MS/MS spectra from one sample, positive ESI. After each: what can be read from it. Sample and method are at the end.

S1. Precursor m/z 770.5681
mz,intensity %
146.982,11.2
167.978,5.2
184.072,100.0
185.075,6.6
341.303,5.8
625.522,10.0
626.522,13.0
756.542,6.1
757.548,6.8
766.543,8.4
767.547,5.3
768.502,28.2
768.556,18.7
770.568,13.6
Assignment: Ion formula probably C43H81NO8P+. Retention 834 s.
Annotated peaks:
341.303 C21H41O3+
625.522 C41H69O4+
626.522 C37H73NO4P+
770.568 precursor

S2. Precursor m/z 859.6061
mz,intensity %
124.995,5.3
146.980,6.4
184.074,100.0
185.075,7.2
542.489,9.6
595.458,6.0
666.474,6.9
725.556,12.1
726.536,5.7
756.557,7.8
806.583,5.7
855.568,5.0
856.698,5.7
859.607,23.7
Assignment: A weak lead: PC 42:8, C50H84NO8P, [M+H]+. What was isolated is the M+1 isotope of that ion. Retention 827 s.

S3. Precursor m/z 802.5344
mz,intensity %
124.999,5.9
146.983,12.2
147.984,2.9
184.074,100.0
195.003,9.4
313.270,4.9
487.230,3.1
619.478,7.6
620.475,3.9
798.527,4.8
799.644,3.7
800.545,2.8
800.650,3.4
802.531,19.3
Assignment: The ion is C44H78NNaO8P+. Class: Glycerophospholipids. This scan alone may not settle the call. Retention 770 s.
Annotated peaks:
195.003 C3H9NaO6P+
802.531 precursor

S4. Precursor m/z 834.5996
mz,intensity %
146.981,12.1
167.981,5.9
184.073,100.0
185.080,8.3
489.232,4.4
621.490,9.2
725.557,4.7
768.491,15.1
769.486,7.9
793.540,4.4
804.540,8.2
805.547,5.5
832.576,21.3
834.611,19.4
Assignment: Likely the lipid PC 40:6 (C48H84NO8P, [M+H]+). Retention 838 s.

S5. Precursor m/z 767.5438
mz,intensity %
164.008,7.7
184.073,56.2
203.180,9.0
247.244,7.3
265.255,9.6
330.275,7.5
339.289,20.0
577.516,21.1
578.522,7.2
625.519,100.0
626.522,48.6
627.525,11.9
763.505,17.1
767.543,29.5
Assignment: Ion formula probably C43H77NO8P+. Class: Glycerophospholipids. What was isolated is the M+1 isotope of that ion. Retention 798 s.

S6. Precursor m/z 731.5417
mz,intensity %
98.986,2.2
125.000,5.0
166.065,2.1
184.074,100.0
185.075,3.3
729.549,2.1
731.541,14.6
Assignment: Ion formula probably C40H77NO8P+. Class: Glycerophospholipids. What was isolated is the M+1 isotope of that ion. Retention 820 s.

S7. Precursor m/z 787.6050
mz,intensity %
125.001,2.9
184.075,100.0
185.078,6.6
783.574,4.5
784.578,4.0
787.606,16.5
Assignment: The ion is C44H85NO8P+. Class: Glycerophospholipids. What was isolated is the M+1 isotope of that ion. Retention 825 s.

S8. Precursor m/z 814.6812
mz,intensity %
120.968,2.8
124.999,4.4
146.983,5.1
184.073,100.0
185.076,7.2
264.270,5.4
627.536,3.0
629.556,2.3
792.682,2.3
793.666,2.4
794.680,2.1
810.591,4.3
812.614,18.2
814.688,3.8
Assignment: Likely the lipid SM 42:2;O2 (C47H93N2O6P, [M+H]+). What was isolated is the M+1 isotope of that ion. Retention 794 s.

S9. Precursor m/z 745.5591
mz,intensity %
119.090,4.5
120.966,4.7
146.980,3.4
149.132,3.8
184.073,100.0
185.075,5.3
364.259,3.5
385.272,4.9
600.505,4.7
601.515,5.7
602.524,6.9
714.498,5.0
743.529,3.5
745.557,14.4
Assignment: Ion formula probably C41H79NO8P+. Retention 831 s.

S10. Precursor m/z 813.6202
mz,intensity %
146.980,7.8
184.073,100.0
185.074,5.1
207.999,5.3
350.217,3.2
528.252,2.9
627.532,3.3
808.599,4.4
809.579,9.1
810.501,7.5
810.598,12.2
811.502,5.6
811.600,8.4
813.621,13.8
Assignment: [M+H]+ of PC 38:3, C46H86NO8P. What was isolated is the M+1 isotope of that ion. Retention 819 s.

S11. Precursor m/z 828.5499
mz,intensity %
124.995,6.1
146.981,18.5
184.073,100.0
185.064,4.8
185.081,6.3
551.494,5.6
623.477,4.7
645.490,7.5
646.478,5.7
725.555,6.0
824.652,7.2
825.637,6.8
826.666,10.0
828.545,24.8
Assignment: Likely the lipid PC 40:9 (C48H78NO8P, [M+H]+). Retention 783 s.
Annotated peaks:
623.477 C37H68O5P+
828.545 precursor

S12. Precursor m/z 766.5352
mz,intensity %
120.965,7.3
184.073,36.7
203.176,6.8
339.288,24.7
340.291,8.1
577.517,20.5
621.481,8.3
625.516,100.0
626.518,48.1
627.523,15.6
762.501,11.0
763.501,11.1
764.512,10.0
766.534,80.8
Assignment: The ion is C43H77NO8P+. Retention 799 s.

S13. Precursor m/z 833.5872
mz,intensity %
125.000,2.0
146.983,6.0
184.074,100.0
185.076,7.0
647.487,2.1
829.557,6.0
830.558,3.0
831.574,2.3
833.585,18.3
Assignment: Likely the lipid PC 40:7 (C48H82NO8P, [M+H]+). What was isolated is the M+1 isotope of that ion. Retention 824 s.

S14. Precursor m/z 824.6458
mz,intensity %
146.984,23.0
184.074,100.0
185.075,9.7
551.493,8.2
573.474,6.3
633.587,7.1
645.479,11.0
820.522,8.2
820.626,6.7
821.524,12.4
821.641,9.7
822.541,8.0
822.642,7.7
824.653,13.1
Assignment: Ion formula probably C48H91NO7P+. This scan alone may not settle the call. Retention 790 s.
Annotated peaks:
645.479 C36H70O7P+
824.653 precursor

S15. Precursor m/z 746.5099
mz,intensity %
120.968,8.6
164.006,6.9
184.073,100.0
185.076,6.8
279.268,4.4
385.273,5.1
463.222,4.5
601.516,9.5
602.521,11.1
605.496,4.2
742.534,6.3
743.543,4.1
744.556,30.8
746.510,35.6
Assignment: Ion formula probably C43H73NO7P+. This scan alone may not settle the call. Retention 838 s.
Annotated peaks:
120.968 C2H2O4P+
279.268 C19H35O+
463.222 C25H36O6P+
605.496 C41H65O3+
746.510 precursor

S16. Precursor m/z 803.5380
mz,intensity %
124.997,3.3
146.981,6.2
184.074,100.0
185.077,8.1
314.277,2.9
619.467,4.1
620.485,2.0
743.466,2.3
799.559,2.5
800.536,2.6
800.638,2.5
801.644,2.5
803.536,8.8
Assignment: Ion formula probably C44H78NNaO8P+. What was isolated is the M+1 isotope of that ion. Retention 777 s.

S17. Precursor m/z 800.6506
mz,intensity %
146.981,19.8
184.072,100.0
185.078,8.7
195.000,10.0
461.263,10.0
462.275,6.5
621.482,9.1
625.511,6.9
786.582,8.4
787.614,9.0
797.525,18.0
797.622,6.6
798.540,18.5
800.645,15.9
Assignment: A weak lead: PC O-38:2, C46H90NO7P, [M+H]+. Retention 806 s.
Annotated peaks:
461.263 C23H42O7P+
621.482 C34H70O7P+
625.511 C34H74O7P+
800.645 precursor

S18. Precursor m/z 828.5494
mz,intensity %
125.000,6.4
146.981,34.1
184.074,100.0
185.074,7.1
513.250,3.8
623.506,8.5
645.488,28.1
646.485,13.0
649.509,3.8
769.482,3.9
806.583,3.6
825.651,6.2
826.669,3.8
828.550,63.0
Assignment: Ion formula probably C46H80NNaO8P+. Class: Glycerophospholipids. Retention 822 s.
Annotated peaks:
623.506 C41H67O4+
828.550 precursor

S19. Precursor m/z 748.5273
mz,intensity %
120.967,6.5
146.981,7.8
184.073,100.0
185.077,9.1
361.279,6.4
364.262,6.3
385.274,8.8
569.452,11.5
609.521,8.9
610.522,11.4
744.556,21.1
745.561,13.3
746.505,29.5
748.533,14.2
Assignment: Ion formula probably C43H75NO7P+. Retention 831 s.
Annotated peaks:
120.967 C2H2O4P+
609.521 C41H69O3+
748.533 precursor

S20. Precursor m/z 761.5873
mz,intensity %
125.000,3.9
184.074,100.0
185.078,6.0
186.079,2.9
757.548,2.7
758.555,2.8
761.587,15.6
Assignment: Likely the lipid PC 34:1 (C42H82NO8P, [M+H]+). What was isolated is the M+1 isotope of that ion. Retention 824 s.

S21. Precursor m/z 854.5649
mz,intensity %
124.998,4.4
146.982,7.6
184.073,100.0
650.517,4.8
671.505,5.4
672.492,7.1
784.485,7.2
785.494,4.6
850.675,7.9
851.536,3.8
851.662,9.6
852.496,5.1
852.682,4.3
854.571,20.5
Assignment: The ion is C48H82NNaO8P+. Class: Glycerophospholipids. This scan alone may not settle the call. Retention 820 s.
Annotated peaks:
650.517 C42H68NO4+
784.485 C43H72NNaO8P+ loss of C5H10
854.571 precursor

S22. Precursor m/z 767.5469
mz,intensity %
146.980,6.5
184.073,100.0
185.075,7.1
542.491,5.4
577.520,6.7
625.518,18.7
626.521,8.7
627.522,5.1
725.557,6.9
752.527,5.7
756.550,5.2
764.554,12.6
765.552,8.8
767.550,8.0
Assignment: Ion formula probably C43H77NO8P+. What was isolated is the M+1 isotope of that ion. Retention 834 s.

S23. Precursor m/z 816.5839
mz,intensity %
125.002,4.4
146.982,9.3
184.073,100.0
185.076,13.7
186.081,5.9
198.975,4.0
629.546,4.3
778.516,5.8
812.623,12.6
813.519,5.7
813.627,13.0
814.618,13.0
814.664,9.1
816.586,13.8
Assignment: Ion formula probably C46H84NNaO7P+. This ion alone may not settle the call. Retention 802 s.

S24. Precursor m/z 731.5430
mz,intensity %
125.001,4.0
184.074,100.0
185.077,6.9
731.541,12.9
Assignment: Likely the lipid PC 32:2 (C40H76NO8P, [M+H]+). What was isolated is the M+1 isotope of that ion. Retention 789 s.

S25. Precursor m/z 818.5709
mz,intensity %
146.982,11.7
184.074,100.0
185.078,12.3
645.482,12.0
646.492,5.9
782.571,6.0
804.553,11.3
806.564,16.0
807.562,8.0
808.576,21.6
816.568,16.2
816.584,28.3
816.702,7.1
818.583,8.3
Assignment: Ion formula probably C47H81NO8P+. Retention 824 s.
Annotated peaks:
645.482 C36H70O7P+
646.492 C39H69NO4P+
804.553 C46H79NO8P+ loss of CH2

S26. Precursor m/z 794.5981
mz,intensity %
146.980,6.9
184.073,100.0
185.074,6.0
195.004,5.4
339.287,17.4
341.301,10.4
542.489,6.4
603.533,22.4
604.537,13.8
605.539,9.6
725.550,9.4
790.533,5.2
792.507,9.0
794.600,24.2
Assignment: A weak lead: PC O-38:5, C46H84NO7P, [M+H]+. This scan alone may not settle the call. Retention 805 s.
Annotated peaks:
195.004 C5H8O6P+
339.287 C21H39O3+
603.533 C39H71O4+
725.550 C42H78O7P+ loss of C4H7N
794.600 precursor

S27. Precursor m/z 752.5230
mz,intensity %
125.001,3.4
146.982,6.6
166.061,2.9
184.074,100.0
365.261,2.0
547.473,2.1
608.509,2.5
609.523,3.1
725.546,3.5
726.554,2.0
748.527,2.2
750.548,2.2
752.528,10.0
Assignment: Ion formula probably C42H75NO8P+. This spectrum alone may not be enough to confirm it. Retention 825 s.

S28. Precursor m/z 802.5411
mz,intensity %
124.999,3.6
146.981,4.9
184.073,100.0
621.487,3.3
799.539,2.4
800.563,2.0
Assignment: Ion formula probably C44H78NNaO8P+. Class: Glycerophospholipids. Retention 823 s.

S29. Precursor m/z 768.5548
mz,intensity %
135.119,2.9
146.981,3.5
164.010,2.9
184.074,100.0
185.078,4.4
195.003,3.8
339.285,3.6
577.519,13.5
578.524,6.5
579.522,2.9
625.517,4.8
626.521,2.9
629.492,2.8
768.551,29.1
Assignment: Ion C43H79NO8P+, likely [M+H]+ of C43H78NO8P; structure open. Class: Glycerophospholipids. Retention 796 s.
Annotated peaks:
577.519 C37H69O4+

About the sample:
Organism or sample type: Homo sapiens
Acquired on: maXis
Preparation in this study: Tissue sections extracted with ethyl acetate:methanol:water 2:2:1 (1 ml/g), dried, analysed by LC-MS/MS on a maXis high-resolution QTOF.
Clinical group: cystic fibrosis
Extract: ethyl acetate:methanol:water 2:2:1
Material: lung tissue
Title: Cystic Fibrosis Human lung tissue
